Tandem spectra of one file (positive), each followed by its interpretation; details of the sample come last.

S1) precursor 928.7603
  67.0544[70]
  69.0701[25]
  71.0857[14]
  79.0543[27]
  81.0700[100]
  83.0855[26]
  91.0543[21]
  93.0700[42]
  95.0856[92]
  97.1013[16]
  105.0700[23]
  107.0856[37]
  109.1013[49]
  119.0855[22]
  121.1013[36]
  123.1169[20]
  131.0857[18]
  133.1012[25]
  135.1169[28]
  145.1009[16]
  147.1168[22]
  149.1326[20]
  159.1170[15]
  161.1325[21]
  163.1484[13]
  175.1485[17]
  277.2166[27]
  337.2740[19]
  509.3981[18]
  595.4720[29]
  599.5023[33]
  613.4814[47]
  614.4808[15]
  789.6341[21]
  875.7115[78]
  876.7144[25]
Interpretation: Best ion formula, uncertain: C57H102NO8+. tR 710 s.
Assigned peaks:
  67.0544 = C5H7+
  69.0701 = C5H9+
  71.0857 = C5H11+
  79.0543 = C6H7+
  81.0700 = C6H9+
  83.0855 = C6H11+
  91.0543 = C7H7+
  93.0700 = C7H9+
  95.0856 = C7H11+
  97.1013 = C7H13+
  105.0700 = C8H9+
  107.0856 = C8H11+
  109.1013 = C8H13+
  119.0855 = C9H11+
  123.1169 = C9H15+
  131.0857 = C10H11+
  133.1012 = C10H13+
  135.1169 = C10H15+
  145.1009 = C11H13+
  147.1168 = C11H15+
  149.1326 = C11H17+
  159.1170 = C12H15+
  161.1325 = C12H17+
  163.1484 = C12H19+
  175.1485 = C13H19+
  277.2166 = C18H29O2+
  337.2740 = C21H37O3+
  509.3981 = C34H53O3+
  595.4720 = C39H63O4+
  599.5023 = C39H67O4+
  613.4814 = C39H65O5+
  875.7115 = C57H95O6+ loss of 2 H2O + NH3

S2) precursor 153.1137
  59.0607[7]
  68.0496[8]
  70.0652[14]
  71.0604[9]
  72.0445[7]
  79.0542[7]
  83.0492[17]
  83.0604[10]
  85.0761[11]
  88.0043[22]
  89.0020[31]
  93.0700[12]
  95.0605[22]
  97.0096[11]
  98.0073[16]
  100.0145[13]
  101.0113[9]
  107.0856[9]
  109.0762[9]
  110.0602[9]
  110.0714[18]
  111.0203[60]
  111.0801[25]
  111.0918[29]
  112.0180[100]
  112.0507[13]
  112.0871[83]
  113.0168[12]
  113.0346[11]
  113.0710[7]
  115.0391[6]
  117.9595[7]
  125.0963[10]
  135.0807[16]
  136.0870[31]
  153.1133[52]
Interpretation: Composition C7H13N4+; not identified further. tR 708 s.

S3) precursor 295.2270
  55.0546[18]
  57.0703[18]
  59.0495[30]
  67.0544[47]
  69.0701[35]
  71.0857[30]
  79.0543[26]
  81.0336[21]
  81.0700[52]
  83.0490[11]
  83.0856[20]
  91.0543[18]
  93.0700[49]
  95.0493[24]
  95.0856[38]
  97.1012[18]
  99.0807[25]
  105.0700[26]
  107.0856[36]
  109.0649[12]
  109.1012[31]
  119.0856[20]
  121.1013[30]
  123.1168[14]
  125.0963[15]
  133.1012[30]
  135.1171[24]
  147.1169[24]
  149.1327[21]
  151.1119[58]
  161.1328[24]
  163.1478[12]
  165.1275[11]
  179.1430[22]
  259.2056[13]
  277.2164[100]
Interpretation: A weak lead: FA 18:3;O, C18H30O3, [M+H]+. tR 701 s.
Assigned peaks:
  55.0546 = C4H7+
  57.0703 = C4H9+
  59.0495 = C3H7O+
  67.0544 = C5H7+
  69.0701 = C5H9+
  71.0857 = C5H11+
  79.0543 = C6H7+
  81.0336 = C5H5O+
  81.0700 = C6H9+
  83.0490 = C5H7O+
  83.0856 = C6H11+
  91.0543 = C7H7+
  93.0700 = C7H9+
  95.0493 = C6H7O+
  95.0856 = C7H11+
  97.1012 = C7H13+
  99.0807 = C6H11O+
  105.0700 = C8H9+
  107.0856 = C8H11+
  109.0649 = C7H9O+
  109.1012 = C8H13+
  119.0856 = C9H11+
  123.1168 = C9H15+
  125.0963 = C8H13O+
  133.1012 = C10H13+
  135.1171 = C10H15+
  147.1169 = C11H15+
  149.1327 = C11H17+
  151.1119 = C10H15O+
  161.1328 = C12H17+
  163.1478 = C12H19+
  165.1275 = C11H17O+
  179.1430 = C12H19O+
  259.2056 = C18H27O+ loss of 2 H2O
  277.2164 = C18H29O2+ loss of H2O

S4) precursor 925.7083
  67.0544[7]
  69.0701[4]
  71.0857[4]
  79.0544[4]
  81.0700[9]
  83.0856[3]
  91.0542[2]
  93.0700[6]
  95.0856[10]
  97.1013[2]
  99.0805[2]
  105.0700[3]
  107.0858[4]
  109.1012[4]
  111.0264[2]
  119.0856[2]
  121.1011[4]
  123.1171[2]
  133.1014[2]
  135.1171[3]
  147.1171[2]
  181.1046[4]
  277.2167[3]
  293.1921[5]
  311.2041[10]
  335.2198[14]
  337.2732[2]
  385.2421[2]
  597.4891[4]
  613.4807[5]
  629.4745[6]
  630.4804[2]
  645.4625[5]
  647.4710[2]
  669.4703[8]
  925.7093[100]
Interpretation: Best ion formula, uncertain: C55H98NaO9+. tR 704 s.
Assigned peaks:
  67.0544 = C5H7+
  69.0701 = C5H9+
  71.0857 = C5H11+
  79.0544 = C6H7+
  81.0700 = C6H9+
  83.0856 = C6H11+
  91.0542 = C7H7+
  93.0700 = C7H9+
  95.0856 = C7H11+
  97.1013 = C7H13+
  99.0805 = C6H11O+
  105.0700 = C8H9+
  107.0858 = C8H11+
  109.1012 = C8H13+
  119.0856 = C9H11+
  123.1171 = C9H15+
  133.1014 = C10H13+
  135.1171 = C10H15+
  147.1171 = C11H15+
  277.2167 = C18H29O2+
  335.2198 = C18H32NaO4+
  337.2732 = C21H37O3+
  385.2421 = C17H37O9+
  597.4891 = C39H65O4+
  613.4807 = C37H66NaO5+
  629.4745 = C37H66NaO6+
  669.4703 = C39H66NaO7+
  925.7093 = C55H98NaO9+ precursor

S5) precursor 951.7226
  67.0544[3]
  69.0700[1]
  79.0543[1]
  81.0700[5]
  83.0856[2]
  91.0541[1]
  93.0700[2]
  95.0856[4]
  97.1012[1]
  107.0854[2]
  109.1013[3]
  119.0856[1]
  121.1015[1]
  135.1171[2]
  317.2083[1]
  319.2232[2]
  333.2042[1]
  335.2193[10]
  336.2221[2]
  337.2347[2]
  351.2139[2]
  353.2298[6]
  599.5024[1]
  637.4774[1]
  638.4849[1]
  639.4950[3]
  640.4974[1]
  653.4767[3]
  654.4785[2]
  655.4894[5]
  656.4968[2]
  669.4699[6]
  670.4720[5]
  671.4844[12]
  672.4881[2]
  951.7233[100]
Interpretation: Best ion formula, uncertain: C57H100NaO9+. tR 702 s.
Assigned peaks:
  67.0544 = C5H7+
  69.0700 = C5H9+
  79.0543 = C6H7+
  81.0700 = C6H9+
  83.0856 = C6H11+
  91.0541 = C7H7+
  93.0700 = C7H9+
  95.0856 = C7H11+
  97.1012 = C7H13+
  107.0854 = C8H11+
  109.1013 = C8H13+
  119.0856 = C9H11+
  135.1171 = C10H15+
  317.2083 = C18H30NaO3+
  333.2042 = C18H30NaO4+
  335.2193 = C18H32NaO4+
  337.2347 = C18H34NaO4+
  351.2139 = C18H32NaO5+
  353.2298 = C18H34NaO5+
  639.4950 = C39H68NaO5+
  655.4894 = C39H68NaO6+
  656.4968 = C39H69NaO6+•
  669.4699 = C39H66NaO7+
  671.4844 = C39H68NaO7+
  951.7233 = C57H100NaO9+ precursor

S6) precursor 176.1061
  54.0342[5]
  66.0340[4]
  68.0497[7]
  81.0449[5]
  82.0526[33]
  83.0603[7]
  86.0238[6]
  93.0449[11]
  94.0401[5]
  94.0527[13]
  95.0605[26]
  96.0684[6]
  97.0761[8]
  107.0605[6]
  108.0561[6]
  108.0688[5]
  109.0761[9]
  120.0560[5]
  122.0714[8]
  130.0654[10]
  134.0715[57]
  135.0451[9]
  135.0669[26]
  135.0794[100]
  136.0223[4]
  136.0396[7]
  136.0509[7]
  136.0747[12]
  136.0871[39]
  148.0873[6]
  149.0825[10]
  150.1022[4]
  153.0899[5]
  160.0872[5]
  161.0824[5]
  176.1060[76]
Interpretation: Precursor loses C2H6O to 130.0654. Low-mass fragments fit 161.0824 C8H9N4+, 160.0872 C9H10N3+, 149.0825 C7H9N4+, 148.0873 C8H10N3+, 136.0871 C7H10N3+, 135.0669 C6H7N4+, 134.0715 C7H8N3+, 130.0654 C9H8N+, 122.0714 C6H8N3+, 109.0761 C6H9N2+, 108.0561 C5H6N3+, 107.0605 C6H7N2+, 68.0497 C4H6N+. No formula scored well. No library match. tR 704 s.

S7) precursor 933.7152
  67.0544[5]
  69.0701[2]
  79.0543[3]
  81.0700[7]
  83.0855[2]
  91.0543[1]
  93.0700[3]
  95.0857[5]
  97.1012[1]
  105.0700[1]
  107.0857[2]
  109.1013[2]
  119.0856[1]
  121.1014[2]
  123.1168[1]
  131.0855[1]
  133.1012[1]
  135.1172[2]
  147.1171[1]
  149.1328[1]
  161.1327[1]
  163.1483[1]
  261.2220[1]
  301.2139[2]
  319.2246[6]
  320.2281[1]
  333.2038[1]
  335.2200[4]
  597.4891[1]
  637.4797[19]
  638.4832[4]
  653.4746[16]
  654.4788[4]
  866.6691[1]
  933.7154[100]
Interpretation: Best ion formula, uncertain: C57H98NaO8+. tR 709 s.
Assigned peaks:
  67.0544 = C5H7+
  69.0701 = C5H9+
  79.0543 = C6H7+
  81.0700 = C6H9+
  83.0855 = C6H11+
  91.0543 = C7H7+
  93.0700 = C7H9+
  95.0857 = C7H11+
  97.1012 = C7H13+
  105.0700 = C8H9+
  107.0857 = C8H11+
  109.1013 = C8H13+
  119.0856 = C9H11+
  123.1168 = C9H15+
  131.0855 = C10H11+
  133.1012 = C10H13+
  135.1172 = C10H15+
  147.1171 = C11H15+
  149.1328 = C11H17+
  161.1327 = C12H17+
  163.1483 = C12H19+
  261.2220 = C18H29O+
  301.2139 = C18H30NaO2+
  319.2246 = C18H32NaO3+
  333.2038 = C18H30NaO4+
  335.2200 = C18H32NaO4+
  597.4891 = C39H65O4+
  637.4797 = C39H66NaO5+
  653.4746 = C39H66NaO6+
  933.7154 = C57H98NaO8+ precursor

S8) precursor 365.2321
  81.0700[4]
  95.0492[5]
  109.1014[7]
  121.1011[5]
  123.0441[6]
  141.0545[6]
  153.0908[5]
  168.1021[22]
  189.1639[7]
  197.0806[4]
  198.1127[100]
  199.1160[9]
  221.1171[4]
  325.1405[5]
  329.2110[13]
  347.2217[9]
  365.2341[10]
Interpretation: Likely formula C21H32O5 ([M+H]+, ion C21H33O5+). Some main peaks are unassigned, so the spectrum may be mixed. tR 707 s.

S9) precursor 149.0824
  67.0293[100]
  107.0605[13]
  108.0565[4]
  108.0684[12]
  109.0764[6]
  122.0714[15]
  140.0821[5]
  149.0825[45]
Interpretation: Likely formula C7H8N4 ([M+H]+, ion C7H9N4+). tR 701 s.
Candidates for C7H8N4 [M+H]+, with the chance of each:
  (4,6-Dimethylpyrimidin-2-yl)cyanamide, Cc1cc(C)nc(NC#N)n1, p=18%
  (2,6-dimethylpyrimidin-4-yl)cyanamide, Cc1cc(NC#N)nc(C)n1, p=10%
  5,7-dimethyl-[1,2,4]triazolo[1,5-a]pyrimidine, Cc1cc(C)n2ncnc2n1, p=6%
  something else, p=66%
Assigned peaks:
  67.0293 = C3H3N2+ loss of C4H6N2
  107.0605 = C6H7N2+ loss of CH2N2
  108.0565 = C5H6N3+ loss of C2H3N
  108.0684 = C6H8N2+•
  109.0764 = C6H9N2+ loss of CN2
  122.0714 = C6H8N3+ loss of HCN
  149.0825 = C7H9N4+ precursor

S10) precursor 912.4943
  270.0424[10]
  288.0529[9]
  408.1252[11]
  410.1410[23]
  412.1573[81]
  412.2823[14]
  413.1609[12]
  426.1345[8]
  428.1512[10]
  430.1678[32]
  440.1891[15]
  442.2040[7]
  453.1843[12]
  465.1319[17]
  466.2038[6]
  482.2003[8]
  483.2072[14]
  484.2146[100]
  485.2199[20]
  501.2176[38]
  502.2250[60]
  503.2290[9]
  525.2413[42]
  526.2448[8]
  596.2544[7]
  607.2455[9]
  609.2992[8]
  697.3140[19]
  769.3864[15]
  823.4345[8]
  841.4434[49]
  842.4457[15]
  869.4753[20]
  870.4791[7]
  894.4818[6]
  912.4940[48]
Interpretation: No formula scored well. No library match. tR 707 s.

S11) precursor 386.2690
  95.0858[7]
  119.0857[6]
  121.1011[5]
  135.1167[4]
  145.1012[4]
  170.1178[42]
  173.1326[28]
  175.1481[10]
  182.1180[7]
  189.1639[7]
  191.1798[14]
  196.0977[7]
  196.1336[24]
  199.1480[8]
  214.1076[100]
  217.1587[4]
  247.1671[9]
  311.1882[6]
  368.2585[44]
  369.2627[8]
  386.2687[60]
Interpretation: Likely formula C24H35NO3 ([M+H]+, ion C24H36NO3+). tR 704 s.
Assigned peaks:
  95.0858 = C7H11+
  119.0857 = C9H11+
  135.1167 = C10H15+
  145.1012 = C11H13+
  170.1178 = C9H16NO2+
  173.1326 = C13H17+
  175.1481 = C13H19+
  182.1180 = C10H16NO2+
  189.1639 = C14H21+
  191.1798 = C14H23+
  196.0977 = C10H14NO3+
  196.1336 = C11H18NO2+
  199.1480 = C15H19+
  217.1587 = C15H21O+
  368.2585 = C24H34NO2+ loss of H2O
  386.2687 = C24H36NO3+ precursor

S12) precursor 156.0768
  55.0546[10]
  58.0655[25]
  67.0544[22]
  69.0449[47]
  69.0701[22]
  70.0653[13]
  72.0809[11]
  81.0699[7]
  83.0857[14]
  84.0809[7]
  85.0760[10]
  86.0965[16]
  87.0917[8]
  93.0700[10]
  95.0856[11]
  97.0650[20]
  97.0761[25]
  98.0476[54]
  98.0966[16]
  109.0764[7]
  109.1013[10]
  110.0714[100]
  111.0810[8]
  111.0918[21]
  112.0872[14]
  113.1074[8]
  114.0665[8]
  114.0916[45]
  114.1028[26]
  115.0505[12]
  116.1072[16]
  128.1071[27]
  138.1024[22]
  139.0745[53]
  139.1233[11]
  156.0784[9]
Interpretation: Likely histidine, NC(Cc1c[nH]cn1)C(=O)O (C6H9N3O2, [M+H]+). tR 704 s.
Candidates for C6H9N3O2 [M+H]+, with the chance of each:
  histidine, NC(Cc1c[nH]cn1)C(=O)O, p=73%
  something else, p=27%
Assigned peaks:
  55.0546 = C4H7+
  58.0655 = C3H8N+ loss of C3H2N2O2
  67.0544 = C5H7+ loss of CH3N3O2
  69.0449 = C3H5N2+ loss of C3H5NO2
  69.0701 = C5H9+ loss of CHN3O2
  70.0653 = C4H8N+ loss of C2H2N2O2
  72.0809 = C4H10N+ loss of C2N2O2
  84.0809 = C5H10N+ loss of CN2O2
  85.0760 = C4H9N2+ loss of C2HNO2
  97.0761 = C5H9N2+ loss of CHNO2
  110.0714 = C5H8N3+ histidine immonium
  112.0872 = C5H10N3+ loss of CO2
  114.0665 = C4H8N3O+ loss of C2H2O
  115.0505 = C4H7N2O2+ loss of C2H3N
  139.0745 = C6H9N3O+•
  156.0784 = C6H10N3O2+ precursor

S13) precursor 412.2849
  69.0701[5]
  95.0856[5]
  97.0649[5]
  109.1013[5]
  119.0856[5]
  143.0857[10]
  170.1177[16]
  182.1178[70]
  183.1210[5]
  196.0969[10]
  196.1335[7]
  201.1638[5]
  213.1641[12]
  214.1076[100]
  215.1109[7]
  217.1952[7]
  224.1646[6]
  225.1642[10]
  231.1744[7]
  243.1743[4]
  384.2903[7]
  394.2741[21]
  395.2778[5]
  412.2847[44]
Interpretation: Composition C26H38NO3+; not identified further. Class: Prenol lipids. tR 713 s.
Assigned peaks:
  69.0701 = C5H9+
  95.0856 = C7H11+
  97.0649 = C6H9O+
  109.1013 = C8H13+
  119.0856 = C9H11+
  143.0857 = C11H11+
  170.1177 = C9H16NO2+
  182.1178 = C10H16NO2+
  196.0969 = C10H14NO3+
  196.1335 = C11H18NO2+
  201.1638 = C15H21+
  213.1641 = C16H21+
  217.1952 = C16H25+
  224.1646 = C13H22NO2+
  225.1642 = C17H21+
  231.1744 = C16H23O+
  243.1743 = C17H23O+
  384.2903 = C25H38NO2+ loss of CO
  394.2741 = C26H36NO2+ loss of H2O
  412.2847 = C26H38NO3+ precursor

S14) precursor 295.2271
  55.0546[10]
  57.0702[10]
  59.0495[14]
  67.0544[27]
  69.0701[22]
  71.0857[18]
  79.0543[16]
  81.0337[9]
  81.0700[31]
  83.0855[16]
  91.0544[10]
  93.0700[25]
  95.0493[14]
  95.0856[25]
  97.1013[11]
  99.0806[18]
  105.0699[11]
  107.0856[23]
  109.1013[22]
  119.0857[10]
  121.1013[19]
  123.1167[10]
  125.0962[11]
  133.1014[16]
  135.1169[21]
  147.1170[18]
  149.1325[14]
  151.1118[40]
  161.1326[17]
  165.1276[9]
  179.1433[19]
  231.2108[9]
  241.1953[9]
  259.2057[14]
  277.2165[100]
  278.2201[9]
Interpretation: A weak lead: FA 18:3;O, C18H30O3, [M+H]+. tR 712 s.
Assigned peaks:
  55.0546 = C4H7+
  57.0702 = C4H9+
  59.0495 = C3H7O+
  67.0544 = C5H7+
  69.0701 = C5H9+
  71.0857 = C5H11+
  79.0543 = C6H7+
  81.0337 = C5H5O+
  81.0700 = C6H9+
  83.0855 = C6H11+
  91.0544 = C7H7+
  93.0700 = C7H9+
  95.0493 = C6H7O+
  95.0856 = C7H11+
  97.1013 = C7H13+
  99.0806 = C6H11O+
  105.0699 = C8H9+
  107.0856 = C8H11+
  109.1013 = C8H13+
  119.0857 = C9H11+
  123.1167 = C9H15+
  125.0962 = C8H13O+
  133.1014 = C10H13+
  135.1169 = C10H15+
  147.1170 = C11H15+
  149.1325 = C11H17+
  151.1118 = C10H15O+
  161.1326 = C12H17+
  165.1276 = C11H17O+
  179.1433 = C12H19O+
  231.2108 = C17H27+ loss of CH2O2 + H2O
  241.1953 = C18H25+ loss of 3 H2O
  259.2057 = C18H27O+ loss of 2 H2O
  277.2165 = C18H29O2+ loss of H2O

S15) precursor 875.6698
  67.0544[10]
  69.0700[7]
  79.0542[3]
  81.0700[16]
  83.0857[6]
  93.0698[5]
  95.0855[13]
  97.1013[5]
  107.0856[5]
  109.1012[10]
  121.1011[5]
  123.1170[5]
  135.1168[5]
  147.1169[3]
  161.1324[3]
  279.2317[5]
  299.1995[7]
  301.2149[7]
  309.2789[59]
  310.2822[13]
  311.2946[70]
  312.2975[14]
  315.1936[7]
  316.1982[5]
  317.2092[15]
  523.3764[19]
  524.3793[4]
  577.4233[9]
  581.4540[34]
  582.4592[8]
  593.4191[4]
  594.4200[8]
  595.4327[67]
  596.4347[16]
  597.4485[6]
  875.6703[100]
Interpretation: Low-mass fragments fit 135.1168 C10H15+, 123.1170 C9H15+, 109.1012 C8H13+, 107.0856 C8H11+, 97.1013 C7H13+, 95.0855 C7H11+, 93.0698 C7H9+, 83.0857 C6H11+, 81.0700 C6H9+, 69.0700 C5H9+, 67.0544 C5H7+. No formula scored well. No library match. tR 702 s.

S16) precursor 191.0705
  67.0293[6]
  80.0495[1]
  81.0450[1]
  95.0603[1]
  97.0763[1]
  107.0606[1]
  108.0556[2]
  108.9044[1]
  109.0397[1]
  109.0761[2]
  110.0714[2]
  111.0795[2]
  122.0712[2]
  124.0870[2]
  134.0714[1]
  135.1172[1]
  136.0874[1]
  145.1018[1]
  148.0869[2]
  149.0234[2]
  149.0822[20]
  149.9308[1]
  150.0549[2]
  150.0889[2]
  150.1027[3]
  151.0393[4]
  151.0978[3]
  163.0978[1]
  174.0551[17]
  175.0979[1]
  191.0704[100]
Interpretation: Best ion formula, uncertain: C11H11O3+. Another ion of the same compound would help confirm this. tR 709 s.

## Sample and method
Organism or sample type: Alternaria
MS platform: Q Exactive
This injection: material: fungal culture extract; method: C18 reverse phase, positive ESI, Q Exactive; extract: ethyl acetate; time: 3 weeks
Dataset: Chemical and Genetic Fungal Diversity
MassIVE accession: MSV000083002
